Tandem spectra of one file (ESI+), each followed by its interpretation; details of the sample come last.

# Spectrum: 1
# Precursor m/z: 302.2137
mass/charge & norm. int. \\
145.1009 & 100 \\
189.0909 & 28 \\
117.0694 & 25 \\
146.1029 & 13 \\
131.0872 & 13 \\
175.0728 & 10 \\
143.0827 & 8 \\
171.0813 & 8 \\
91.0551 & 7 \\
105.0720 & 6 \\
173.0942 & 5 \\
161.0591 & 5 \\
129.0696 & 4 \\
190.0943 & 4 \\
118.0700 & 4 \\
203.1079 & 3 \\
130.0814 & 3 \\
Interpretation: Best ion formula, uncertain: C19H28NO2+. Estimated probability 0.54. Retention 931 s.
Peaks: m/z 91.0551 C7H7+; m/z 117.0694 C9H9+; m/z 129.0696 C10H9+; m/z 131.0872 C10H11+; m/z 145.1009 C11H13+; m/z 161.0591 C10H9O2+; m/z 171.0813 C12H11O+; m/z 173.0942 C12H13O+; m/z 189.0909 C12H13O2+

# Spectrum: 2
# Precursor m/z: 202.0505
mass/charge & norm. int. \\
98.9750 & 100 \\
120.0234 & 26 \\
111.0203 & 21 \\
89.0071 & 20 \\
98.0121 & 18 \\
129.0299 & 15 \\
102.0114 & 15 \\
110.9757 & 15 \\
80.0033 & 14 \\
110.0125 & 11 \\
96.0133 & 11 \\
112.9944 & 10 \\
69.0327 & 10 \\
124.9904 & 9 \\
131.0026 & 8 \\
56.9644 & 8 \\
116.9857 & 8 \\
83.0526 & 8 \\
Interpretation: Probably not a sample metabolite as such: calcium adduct ion, CaC8H13NONa+. Estimated probability 0.56. Retention 47 s.

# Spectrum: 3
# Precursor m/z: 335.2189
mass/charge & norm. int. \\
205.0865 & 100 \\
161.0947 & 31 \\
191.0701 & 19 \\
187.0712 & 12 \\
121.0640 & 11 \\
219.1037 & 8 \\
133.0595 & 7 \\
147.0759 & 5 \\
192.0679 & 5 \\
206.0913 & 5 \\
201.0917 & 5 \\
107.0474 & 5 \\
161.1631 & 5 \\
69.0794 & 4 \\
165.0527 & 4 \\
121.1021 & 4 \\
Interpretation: [M+H]+ of C20H30O4; a weak lead is CC(CO)CCCC(C)C1CCC(C)c2c(O)cc(C(=O)O)cc21 or something close to it. Estimated probability 0.56. Retention 1348 s.
Peaks: m/z 107.0474 C7H7O+; m/z 121.0640 C8H9O+; m/z 161.0947 C11H13O+; m/z 165.0527 C9H9O3+; m/z 191.0701 C11H11O3+; m/z 205.0865 C12H13O3+; m/z 219.1037 C13H15O3+

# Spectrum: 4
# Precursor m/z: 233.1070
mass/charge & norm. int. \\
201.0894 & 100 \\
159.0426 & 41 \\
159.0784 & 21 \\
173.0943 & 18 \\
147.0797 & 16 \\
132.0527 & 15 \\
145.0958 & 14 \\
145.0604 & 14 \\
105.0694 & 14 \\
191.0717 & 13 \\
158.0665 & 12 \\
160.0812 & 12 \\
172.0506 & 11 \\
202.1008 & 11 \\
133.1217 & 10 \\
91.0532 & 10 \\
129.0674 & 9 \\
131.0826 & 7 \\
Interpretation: Probably not a sample metabolite as such: calcium adduct ion, CaC9H21O4+. Estimated probability 0.60. Retention 903 s.

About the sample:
Sample origin: Eremophila subfloccosa
Mass spectrometer: micrOTOF-Q II
Setting: eremean
Material: leaf extract
Phylogenetic clade: h14
Title: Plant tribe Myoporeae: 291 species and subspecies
Keywords: Eremophila, Scrophulariaceae, Myoporeae, diterpenoid, serrulatane, viscidane
